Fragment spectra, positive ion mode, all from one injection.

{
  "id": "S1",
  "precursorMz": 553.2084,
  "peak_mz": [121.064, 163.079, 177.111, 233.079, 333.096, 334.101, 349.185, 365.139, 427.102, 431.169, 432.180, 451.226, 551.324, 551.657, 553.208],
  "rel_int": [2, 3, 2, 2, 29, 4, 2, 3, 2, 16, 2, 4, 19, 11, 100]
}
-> Ion formula probably C28H34NaO10+. This scan alone may not settle the call. Confidence 0.71. RT = 6.7 min.
Peak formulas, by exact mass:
- m/z 553.208 C28H34NaO10+ precursor
- m/z 177.111 C8H17O4+
Chance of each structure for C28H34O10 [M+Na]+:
- bis[2-(2-benzoyloxyethoxy)ethyl] hexanedioate, O=C(CCCCC(=O)OCCOCCOC(=O)c1ccccc1)OCCOCCOC(=O)c1ccccc1 (34%)
- other (66%)

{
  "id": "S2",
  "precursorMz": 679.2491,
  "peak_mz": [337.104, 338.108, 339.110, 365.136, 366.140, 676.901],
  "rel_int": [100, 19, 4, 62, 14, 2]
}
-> Tentative formulas, best first: C29H43O18+ (score 0.14, explains 92%). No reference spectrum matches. RT = 6.5 min

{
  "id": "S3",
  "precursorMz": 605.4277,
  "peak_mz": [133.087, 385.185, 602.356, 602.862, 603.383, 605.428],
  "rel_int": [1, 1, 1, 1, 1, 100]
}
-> Ion formula probably C32H61O10+. This ion alone may not settle the call. RT = 7.0 min

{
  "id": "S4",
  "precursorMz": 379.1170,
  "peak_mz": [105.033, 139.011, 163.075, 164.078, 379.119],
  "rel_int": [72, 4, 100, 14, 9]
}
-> C20H20NaO6+; most likely C20H20O6 as [M+Na]+. No structure assigned. Likely class: Benzene and substituted derivatives. This scan alone may not settle the call. Confidence 0.75. RT = 6.6 min

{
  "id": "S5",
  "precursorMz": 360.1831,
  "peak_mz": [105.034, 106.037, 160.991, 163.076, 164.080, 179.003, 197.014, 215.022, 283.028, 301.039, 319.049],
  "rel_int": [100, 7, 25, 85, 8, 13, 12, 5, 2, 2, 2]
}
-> [M+NH4]+ of C20H22O5; best candidate, uncertain: Di(propylene glycol) dibenzoate, CC(COCC(C)OC(=O)c1ccccc1)OC(=O)c1ccccc1. Confidence 0.61. RT = 6.7 min.
Peak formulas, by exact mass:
- m/z 163.076 C10H11O2+
- m/z 105.034 C7H5O+
Chance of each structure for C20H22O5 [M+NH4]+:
- Di(propylene glycol) dibenzoate, CC(COCC(C)OC(=O)c1ccccc1)OC(=O)c1ccccc1 (61%)
- 2-(2-benzoyloxypropoxy)propyl benzoate, CC(COC(=O)c1ccccc1)OCC(C)OC(=O)c1ccccc1 (14%)
- 2-(1-benzoyloxypropan-2-yloxy)propyl benzoate, CC(COC(=O)c1ccccc1)OC(C)COC(=O)c1ccccc1 (6%)
- 3-(3-benzoyloxypropoxy)propyl benzoate, O=C(OCCCOCCCOC(=O)c1ccccc1)c1ccccc1 (4%)
- other (15%)

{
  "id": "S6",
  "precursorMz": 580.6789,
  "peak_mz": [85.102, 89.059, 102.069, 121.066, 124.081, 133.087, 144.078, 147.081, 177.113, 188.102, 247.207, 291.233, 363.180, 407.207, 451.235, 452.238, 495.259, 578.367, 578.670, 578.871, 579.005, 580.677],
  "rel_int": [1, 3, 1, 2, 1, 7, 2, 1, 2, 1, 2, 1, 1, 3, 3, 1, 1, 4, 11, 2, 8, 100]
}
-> Low-mass fragments fit 89.059 C4H9O2+, 85.102 C6H13+. Possible markers: 89.059 (polyethylene glycol unit). No confident formula. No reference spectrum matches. RT = 6.7 min

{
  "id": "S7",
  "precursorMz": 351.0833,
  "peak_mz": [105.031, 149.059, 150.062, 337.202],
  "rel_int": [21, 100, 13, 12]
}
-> C18H16NaO6+; most likely C18H16O6 as [M+Na]+. No structure assigned. This scan alone may not settle the call. Confidence 0.90. RT = 6.0 min.
Peak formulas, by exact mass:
- m/z 105.031 C5H6NaO+

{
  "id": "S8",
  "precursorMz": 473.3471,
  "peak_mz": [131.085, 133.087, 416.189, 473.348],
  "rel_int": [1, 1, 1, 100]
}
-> Ion formula probably C24H50NaO7+. This scan alone may not settle the call. Confidence 0.73. RT = 7.0 min.
Peak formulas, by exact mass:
- m/z 473.348 C24H50NaO7+ precursor
- m/z 131.085 C10H11+
Chance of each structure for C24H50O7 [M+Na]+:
- Hexaethylene glycol monododecyl ether, CCCCCCCCCCCCOCCOCCOCCOCCOCCOCCO (34%)
- other (66%)

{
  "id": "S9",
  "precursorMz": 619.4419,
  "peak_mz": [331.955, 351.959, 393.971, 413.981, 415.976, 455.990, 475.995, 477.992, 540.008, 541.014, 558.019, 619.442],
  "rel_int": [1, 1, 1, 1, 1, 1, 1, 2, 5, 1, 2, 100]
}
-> Ion formula C31H64NaO10+; adduct and structure open. This ion alone may not settle the call. RT = 7.1 min

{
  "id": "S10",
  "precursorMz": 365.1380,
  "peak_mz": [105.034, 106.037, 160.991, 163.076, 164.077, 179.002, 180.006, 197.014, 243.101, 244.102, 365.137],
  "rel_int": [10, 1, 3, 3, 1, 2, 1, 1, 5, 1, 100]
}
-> [M+Na]+ of C20H22O5; best candidate, uncertain: Di(propylene glycol) dibenzoate, CC(COCC(C)OC(=O)c1ccccc1)OC(=O)c1ccccc1. Likely class: Benzene and substituted derivatives. Confidence 0.54. RT = 6.6 min.
Peak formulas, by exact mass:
- m/z 365.137 C20H22NaO5+ precursor
- m/z 163.076 C10H11O2+
- m/z 105.034 C7H5O+
Chance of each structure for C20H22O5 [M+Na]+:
- Di(propylene glycol) dibenzoate, CC(COCC(C)OC(=O)c1ccccc1)OC(=O)c1ccccc1 (54%)
- 2-(2-benzoyloxypropoxy)propyl benzoate, CC(COC(=O)c1ccccc1)OCC(C)OC(=O)c1ccccc1 (16%)
- 2-(1-benzoyloxypropan-2-yloxy)propyl benzoate, CC(COC(=O)c1ccccc1)OC(C)COC(=O)c1ccccc1 (7%)
- other (23%)

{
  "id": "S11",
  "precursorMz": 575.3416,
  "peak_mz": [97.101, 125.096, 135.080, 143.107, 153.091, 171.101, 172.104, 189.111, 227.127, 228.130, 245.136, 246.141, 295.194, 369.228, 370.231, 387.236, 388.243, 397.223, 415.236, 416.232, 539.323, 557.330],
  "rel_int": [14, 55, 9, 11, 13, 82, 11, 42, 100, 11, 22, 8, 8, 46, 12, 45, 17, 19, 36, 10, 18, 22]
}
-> Ion formula probably C29H51O11+. RT = 5.6 min.
Peak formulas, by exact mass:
- m/z 557.330 C29H49O10+ loss of H2O
- m/z 539.323 C29H47O9+ loss of 2 H2O
- m/z 415.236 C21H35O8+
- m/z 397.223 C21H33O7+
- m/z 387.236 C20H35O7+
- m/z 369.228 C20H33O6+
- m/z 295.194 C17H27O4+
- m/z 245.136 C12H21O5+
- m/z 227.127 C12H19O4+
- m/z 189.111 C9H17O4+
- m/z 171.101 C9H15O3+
- m/z 153.091 C9H13O2+
- m/z 143.107 C8H15O2+
- m/z 135.080 C9H11O+
- m/z 125.096 C8H13O+
- m/z 97.101 C7H13+

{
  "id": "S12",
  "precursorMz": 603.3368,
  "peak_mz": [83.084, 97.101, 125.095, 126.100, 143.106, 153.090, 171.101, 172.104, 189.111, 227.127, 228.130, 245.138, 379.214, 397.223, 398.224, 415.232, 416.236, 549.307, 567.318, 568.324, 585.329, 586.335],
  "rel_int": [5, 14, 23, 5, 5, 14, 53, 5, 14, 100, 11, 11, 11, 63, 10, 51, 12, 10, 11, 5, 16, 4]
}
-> Ion formula probably C30H51O12+. RT = 5.7 min.
Peak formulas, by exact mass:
- m/z 585.329 C30H49O11+ loss of H2O
- m/z 567.318 C30H47O10+ loss of 2 H2O
- m/z 549.307 C30H45O9+ loss of 3 H2O
- m/z 415.232 C21H35O8+
- m/z 397.223 C21H33O7+
- m/z 379.214 C21H31O6+
- m/z 245.138 C12H21O5+
- m/z 227.127 C12H19O4+
- m/z 189.111 C9H17O4+
- m/z 171.101 C9H15O3+
- m/z 153.090 C9H13O2+
- m/z 143.106 C8H15O2+
- m/z 125.095 C8H13O+
- m/z 97.101 C7H13+

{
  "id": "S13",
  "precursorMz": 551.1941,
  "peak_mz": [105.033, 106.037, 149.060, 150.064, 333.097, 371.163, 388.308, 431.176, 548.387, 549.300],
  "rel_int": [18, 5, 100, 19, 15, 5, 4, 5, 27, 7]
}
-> C30H31O10+; most likely C30H30O10 as [M+H]+. No structure assigned. Confidence 0.83. RT = 6.6 min.
Peak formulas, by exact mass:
- m/z 371.163 C25H23O3+
- m/z 333.097 C17H17O7+
- m/z 149.060 C9H9O2+
- m/z 105.033 C7H5O+
Chance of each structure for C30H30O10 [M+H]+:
- O=C(OCCOCCOC(=O)c1ccccc1C(=O)OCCOCCOC(=O)c1ccccc1)c1ccccc1 (in silico) (19%)
- other (81%)

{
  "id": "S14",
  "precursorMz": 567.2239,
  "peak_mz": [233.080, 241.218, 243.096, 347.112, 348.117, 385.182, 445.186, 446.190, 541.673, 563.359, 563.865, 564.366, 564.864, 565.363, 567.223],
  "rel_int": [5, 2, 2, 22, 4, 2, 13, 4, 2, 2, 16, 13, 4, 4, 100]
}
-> Ion formula probably C29H36NaO10+. This scan alone may not settle the call. RT = 6.9 min

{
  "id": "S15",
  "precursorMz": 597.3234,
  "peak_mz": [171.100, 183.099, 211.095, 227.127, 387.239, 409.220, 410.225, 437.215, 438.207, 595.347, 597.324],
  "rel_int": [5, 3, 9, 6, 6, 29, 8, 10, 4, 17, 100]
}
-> Ion formula probably C29H50NaO11+. RT = 5.6 min.
Peak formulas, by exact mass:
- m/z 597.324 C29H50NaO11+ precursor
- m/z 437.215 C21H34NaO8+
- m/z 183.099 C8H16NaO3+

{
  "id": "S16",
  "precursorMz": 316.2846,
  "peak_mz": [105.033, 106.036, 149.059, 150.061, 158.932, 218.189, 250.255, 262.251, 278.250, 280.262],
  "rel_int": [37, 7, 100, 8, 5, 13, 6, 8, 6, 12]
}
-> C18H38NO3+; most likely C18H37NO3 as [M+H]+. No structure assigned. RT = 5.3 min

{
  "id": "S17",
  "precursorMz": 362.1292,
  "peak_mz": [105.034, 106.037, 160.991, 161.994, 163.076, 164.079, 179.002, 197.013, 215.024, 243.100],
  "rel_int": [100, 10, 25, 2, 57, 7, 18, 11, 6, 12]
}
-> No confident formula. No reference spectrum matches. RT = 6.6 min

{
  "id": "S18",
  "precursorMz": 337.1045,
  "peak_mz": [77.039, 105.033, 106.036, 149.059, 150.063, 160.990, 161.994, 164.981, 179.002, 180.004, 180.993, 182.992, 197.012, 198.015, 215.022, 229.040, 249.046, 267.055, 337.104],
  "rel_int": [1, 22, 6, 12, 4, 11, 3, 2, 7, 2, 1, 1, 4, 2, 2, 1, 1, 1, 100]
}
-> [M+Na]+ of C18H18O5, probably Diethylene glycol dibenzoate, O=C(OCCOCCOC(=O)c1ccccc1)c1ccccc1. RT = 5.9 min

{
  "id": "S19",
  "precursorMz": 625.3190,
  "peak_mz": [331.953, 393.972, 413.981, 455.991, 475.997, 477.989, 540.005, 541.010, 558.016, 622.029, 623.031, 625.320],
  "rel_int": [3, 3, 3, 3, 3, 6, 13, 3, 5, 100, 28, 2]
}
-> Ion formula probably C30H50NaO12+. This ion alone may not settle the call. Much of the strong signal is not assigned to this ion. RT = 5.7 min

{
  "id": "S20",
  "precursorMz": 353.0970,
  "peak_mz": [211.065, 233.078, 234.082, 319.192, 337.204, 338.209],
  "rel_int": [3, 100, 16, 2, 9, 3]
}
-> C18H18NaO6+; most likely C18H18O6 as [M+Na]+. No structure assigned. This scan alone may not settle the call. Confidence 0.84. RT = 6.1 min.
Peak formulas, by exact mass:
- m/z 233.078 C11H14NaO4+
Chance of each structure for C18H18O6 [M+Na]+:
- O=C(OCCOCCOC(=O)c1ccccc1O)c1ccccc1 (in silico) (18%)
- other (82%)

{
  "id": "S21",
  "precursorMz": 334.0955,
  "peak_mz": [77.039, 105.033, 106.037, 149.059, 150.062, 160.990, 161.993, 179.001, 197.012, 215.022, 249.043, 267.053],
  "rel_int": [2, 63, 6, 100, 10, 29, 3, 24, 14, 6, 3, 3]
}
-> Tentative formulas, best first: C15H17N3O4P+ (score 0.11, explains 98%). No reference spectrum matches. RT = 5.9 min

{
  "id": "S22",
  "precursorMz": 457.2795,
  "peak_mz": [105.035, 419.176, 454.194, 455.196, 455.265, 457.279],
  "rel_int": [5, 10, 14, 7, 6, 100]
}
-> Ion formula C22H42NaO8+; adduct and structure open. This scan alone may not settle the call. RT = 6.6 min

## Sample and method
Sample origin: Homo sapiens
Acquired on: maXis
Preparation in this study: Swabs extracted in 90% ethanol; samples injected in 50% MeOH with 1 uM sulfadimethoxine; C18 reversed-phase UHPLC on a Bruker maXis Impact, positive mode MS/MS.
Run details: treatment: before probiotic supplement; material: rectal swab; method: C18 RP-UHPLC, positive, Bruker maXis Impact; clinical group: pregnant
Dataset: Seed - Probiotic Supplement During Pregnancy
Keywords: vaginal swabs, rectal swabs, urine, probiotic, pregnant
